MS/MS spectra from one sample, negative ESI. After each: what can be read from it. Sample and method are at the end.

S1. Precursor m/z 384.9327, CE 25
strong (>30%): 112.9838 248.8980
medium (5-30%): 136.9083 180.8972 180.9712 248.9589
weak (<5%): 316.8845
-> Reads as inorganic or metal-containing ion. Eluted at 6.5 min.

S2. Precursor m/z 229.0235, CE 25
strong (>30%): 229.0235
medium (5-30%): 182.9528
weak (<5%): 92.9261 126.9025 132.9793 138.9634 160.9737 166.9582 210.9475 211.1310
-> Reads as inorganic or metal-containing ion. Eluted at 6.5 min.

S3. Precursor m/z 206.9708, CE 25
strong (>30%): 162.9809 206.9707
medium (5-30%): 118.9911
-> Reads as inorganic or metal-containing ion. Eluted at 6.4 min.

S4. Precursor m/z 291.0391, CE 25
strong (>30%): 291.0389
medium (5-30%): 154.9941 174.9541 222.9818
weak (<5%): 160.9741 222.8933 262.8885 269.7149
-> Reads as inorganic or metal-containing ion. Eluted at 6.5 min.

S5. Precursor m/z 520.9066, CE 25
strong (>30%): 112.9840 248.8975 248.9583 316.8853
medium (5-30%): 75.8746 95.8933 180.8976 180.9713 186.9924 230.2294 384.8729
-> Reads as inorganic or metal-containing ion. Eluted at 6.5 min.

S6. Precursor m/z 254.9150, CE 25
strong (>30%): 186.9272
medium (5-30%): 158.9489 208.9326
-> Reads as inorganic or metal-containing ion. The spectrum may be mixed. Eluted at 6.5 min.

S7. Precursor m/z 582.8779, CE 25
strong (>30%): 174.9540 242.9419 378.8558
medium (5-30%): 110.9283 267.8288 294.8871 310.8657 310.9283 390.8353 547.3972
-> Reads as inorganic or metal-containing ion. Eluted at 6.5 min.

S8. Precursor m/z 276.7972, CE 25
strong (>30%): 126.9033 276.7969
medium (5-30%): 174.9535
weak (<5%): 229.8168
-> Reads as inorganic or metal-containing ion. A better scan would help confirm this. Eluted at 6.5 min.

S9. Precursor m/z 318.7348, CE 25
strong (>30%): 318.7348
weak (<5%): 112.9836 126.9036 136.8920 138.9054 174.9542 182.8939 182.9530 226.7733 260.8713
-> Reads as inorganic or metal-containing ion. Eluted at 6.5 min.

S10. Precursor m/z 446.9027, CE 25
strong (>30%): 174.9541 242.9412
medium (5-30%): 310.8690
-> Reads as inorganic or metal-containing ion. Eluted at 6.5 min.

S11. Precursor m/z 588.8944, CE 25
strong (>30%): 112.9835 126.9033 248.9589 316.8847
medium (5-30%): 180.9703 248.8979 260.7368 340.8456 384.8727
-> Reads as inorganic or metal-containing ion. Eluted at 6.5 min.

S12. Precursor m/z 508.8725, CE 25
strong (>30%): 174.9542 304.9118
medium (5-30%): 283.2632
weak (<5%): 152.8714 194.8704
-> Reads as inorganic or metal-containing ion. A better scan would help confirm this. Eluted at 6.5 min.

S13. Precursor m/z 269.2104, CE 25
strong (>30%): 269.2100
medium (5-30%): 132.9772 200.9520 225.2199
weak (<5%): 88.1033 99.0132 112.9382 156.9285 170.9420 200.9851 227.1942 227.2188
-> Ion formula probably C16H29O3-. A better scan would help confirm this. Eluted at 6.5 min.

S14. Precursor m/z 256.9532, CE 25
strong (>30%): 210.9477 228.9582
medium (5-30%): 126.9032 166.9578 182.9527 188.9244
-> Reads as inorganic or metal-containing ion. Eluted at 6.5 min.

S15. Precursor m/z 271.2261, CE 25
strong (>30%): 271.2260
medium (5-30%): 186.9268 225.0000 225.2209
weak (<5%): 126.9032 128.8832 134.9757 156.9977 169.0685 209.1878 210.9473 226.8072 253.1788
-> Ion formula probably C16H31O3-. Eluted at 6.5 min.

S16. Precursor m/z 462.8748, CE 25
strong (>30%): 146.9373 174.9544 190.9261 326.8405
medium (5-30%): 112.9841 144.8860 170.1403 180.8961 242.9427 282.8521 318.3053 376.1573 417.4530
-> Reads as inorganic or metal-containing ion. Eluted at 6.5 min.

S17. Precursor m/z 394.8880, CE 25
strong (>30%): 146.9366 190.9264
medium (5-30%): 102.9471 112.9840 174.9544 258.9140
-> Reads as inorganic or metal-containing ion. Eluted at 6.5 min.

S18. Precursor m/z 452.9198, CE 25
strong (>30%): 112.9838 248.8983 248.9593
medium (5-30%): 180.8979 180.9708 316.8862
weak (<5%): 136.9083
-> Reads as inorganic or metal-containing ion. Eluted at 6.5 min.

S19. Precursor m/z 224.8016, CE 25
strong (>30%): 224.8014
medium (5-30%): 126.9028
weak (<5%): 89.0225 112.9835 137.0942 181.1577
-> Reads as inorganic or metal-containing ion. Eluted at 6.5 min.

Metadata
Organism: Mus musculus
Instrument: Thermo Q Exactive Plus Orbitrap
Study design: Hepatic lipidomics in mice tests how overexpressed LBP (LBP knock-in) changes liver lipid composition on normal or 16-week high-fat diet. A second set compares wild-type mice after 24 h fasting with and without 3 h N-acetylcysteine treatment.
Genotype: wild type
Method: negative mode, reversed phase C18
Material: liver
Time: 16 weeks
Treatment: high-fat diet
Project: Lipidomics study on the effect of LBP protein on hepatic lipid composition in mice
